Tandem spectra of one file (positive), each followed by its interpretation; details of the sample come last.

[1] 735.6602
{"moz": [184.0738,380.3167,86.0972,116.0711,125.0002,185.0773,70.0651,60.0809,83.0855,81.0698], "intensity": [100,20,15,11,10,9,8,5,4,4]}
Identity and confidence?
Small ions: 116.0711 C5H10NO2+, 86.0972 C5H12N+, 70.0651 C4H8N+, 60.0809 C3H10N+. No confident formula. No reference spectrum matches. Observed at 13.6 min.

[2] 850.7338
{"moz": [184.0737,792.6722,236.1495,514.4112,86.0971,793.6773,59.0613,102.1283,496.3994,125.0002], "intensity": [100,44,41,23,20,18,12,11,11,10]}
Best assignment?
Small ions: 102.1283 C6H16N+, 86.0971 C5H12N+, 59.0613 C2H7N2+. No confident formula. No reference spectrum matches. Observed at 13.7 min.

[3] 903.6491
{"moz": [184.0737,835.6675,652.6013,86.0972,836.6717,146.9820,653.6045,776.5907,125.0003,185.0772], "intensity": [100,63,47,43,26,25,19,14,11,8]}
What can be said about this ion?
Small ions: 86.0972 C5H12N+. No confident formula. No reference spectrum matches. Observed at 14.0 min.

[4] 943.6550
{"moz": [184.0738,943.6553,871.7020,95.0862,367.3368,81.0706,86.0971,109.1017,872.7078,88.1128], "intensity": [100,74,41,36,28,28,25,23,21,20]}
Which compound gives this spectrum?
Small ions: 109.1017 C8H13+, 95.0862 C7H11+, 88.1128 C5H14N+, 86.0971 C5H12N+, 81.0706 C6H9+. No confident formula. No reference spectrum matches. Observed at 14.1 min.

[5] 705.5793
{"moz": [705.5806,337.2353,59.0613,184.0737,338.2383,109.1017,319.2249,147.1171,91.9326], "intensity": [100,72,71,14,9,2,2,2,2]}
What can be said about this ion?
Tentatively the lipid CE 18:1;O2 (C45H78O4, [M+Na]+). Another ion of the same compound would help confirm this. Observed at 14.7 min.
Annotated peaks: 705.5806: precursor; 337.2353: C18H34NaO4+

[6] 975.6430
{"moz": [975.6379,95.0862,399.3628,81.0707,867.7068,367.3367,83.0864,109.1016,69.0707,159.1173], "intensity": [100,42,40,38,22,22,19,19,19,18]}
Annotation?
Small ions: 159.1173 C12H15+, 109.1016 C8H13+, 95.0862 C7H11+, 83.0864 C6H11+, 81.0707 C6H9+, 69.0707 C5H9+. No confident formula. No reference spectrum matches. Observed at 14.8 min.

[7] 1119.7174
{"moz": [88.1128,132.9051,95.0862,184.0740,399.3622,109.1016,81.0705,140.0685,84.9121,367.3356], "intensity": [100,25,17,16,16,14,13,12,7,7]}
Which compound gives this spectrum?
Small ions: 109.1016 C8H13+, 95.0862 C7H11+, 88.1128 C5H14N+, 81.0705 C6H9+. No confident formula. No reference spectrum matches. Observed at 14.8 min.

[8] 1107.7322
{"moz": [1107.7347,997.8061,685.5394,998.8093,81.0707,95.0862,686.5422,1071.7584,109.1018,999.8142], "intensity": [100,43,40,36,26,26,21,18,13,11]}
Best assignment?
Neutral losses: HCl to 1071.7584. Small ions: 109.1018 C8H13+, 95.0862 C7H11+, 81.0707 C6H9+. No confident formula. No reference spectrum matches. Observed at 14.9 min.

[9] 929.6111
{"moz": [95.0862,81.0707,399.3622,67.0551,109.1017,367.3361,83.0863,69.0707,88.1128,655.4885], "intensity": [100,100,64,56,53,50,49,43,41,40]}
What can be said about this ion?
Small ions: 109.1017 C8H13+, 95.0862 C7H11+, 88.1128 C5H14N+, 83.0863 C6H11+, 81.0707 C6H9+, 69.0707 C5H9+, 67.0551 C5H7+. No confident formula. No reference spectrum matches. Observed at 15.2 min.

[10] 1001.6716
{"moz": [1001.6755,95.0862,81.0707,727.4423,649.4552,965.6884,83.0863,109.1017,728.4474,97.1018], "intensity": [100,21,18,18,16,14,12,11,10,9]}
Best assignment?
Small ions: 109.1017 C8H13+, 97.1018 C7H13+, 95.0862 C7H11+, 83.0863 C6H11+, 81.0707 C6H9+. No confident formula. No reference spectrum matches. Observed at 15.2 min.

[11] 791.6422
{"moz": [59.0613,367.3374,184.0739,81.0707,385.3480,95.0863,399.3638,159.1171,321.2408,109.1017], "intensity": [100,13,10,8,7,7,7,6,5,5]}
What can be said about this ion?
Small ions: 159.1171 C12H15+, 95.0863 C7H11+, 81.0707 C6H9+, 59.0613 C2H7N2+. No confident formula. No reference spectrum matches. Observed at 15.2 min.

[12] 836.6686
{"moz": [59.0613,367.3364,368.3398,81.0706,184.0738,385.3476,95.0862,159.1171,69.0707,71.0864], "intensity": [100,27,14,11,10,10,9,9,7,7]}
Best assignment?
Small ions: 159.1171 C12H15+, 95.0862 C7H11+, 81.0706 C6H9+, 71.0864 C5H11+, 69.0707 C5H9+, 59.0613 C2H7N2+. No confident formula. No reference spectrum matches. Observed at 15.2 min.

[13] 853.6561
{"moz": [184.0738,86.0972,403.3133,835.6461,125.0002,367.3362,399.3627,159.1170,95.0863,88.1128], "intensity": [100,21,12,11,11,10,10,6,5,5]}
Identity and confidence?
Neutral losses: H2O to 835.6461. Small ions: 95.0863 C7H11+, 86.0972 C5H12N+. No confident formula. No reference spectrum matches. Observed at 15.2 min.

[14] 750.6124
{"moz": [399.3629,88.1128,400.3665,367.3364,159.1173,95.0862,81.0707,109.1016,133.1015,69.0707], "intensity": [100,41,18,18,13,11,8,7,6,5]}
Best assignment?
Small ions: 159.1173 C12H15+, 133.1015 C10H13+, 109.1016 C8H13+, 95.0862 C7H11+, 88.1128 C5H14N+, 81.0707 C6H9+, 69.0707 C5H9+. No confident formula. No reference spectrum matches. Observed at 15.4 min.

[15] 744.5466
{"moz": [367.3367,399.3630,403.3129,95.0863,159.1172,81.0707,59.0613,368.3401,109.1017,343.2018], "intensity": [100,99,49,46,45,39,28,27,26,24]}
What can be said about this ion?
Small ions: 159.1172 C12H15+, 109.1017 C8H13+, 95.0863 C7H11+, 81.0707 C6H9+, 59.0613 C2H7N2+. No confident formula. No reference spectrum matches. Observed at 15.4 min.

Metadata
Sample origin: Homo sapiens
MS platform: Q-Exactive
Preparation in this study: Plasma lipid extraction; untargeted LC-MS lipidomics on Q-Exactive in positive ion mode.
Material: plasma
Method: positive mode LC-MS, Q-Exactive
Clinical group: normal control
Project: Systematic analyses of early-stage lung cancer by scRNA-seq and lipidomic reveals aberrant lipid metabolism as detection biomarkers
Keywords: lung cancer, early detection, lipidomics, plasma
